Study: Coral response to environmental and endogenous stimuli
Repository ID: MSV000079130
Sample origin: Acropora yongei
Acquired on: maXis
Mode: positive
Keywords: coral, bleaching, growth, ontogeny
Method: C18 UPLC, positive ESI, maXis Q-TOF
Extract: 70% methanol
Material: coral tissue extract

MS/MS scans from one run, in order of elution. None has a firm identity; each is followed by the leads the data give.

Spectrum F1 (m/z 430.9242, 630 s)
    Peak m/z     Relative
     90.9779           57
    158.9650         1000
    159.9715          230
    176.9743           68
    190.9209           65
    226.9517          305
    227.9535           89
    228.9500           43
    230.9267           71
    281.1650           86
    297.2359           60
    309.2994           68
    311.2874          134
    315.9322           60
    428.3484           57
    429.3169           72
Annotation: Reads as inorganic or metal-containing ion. Confidence 0.80.

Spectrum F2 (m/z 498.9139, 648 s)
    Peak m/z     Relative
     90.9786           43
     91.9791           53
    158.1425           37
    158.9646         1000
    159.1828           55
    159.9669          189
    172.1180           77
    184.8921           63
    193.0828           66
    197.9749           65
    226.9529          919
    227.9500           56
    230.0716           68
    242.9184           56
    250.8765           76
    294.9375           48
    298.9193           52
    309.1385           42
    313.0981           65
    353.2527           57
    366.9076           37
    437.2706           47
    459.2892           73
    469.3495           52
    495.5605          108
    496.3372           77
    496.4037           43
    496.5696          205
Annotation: Reads as inorganic or metal-containing ion. Confidence 0.80.

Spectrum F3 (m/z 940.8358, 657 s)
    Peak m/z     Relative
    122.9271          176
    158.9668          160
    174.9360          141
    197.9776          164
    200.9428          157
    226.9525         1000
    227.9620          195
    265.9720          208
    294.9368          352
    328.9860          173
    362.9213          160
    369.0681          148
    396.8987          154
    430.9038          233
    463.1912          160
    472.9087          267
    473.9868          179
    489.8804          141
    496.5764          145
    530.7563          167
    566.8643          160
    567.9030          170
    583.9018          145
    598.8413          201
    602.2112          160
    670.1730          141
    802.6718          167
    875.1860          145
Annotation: Tentative composition C60H110NO6+. Some main peaks are unassigned, so the spectrum may be mixed.
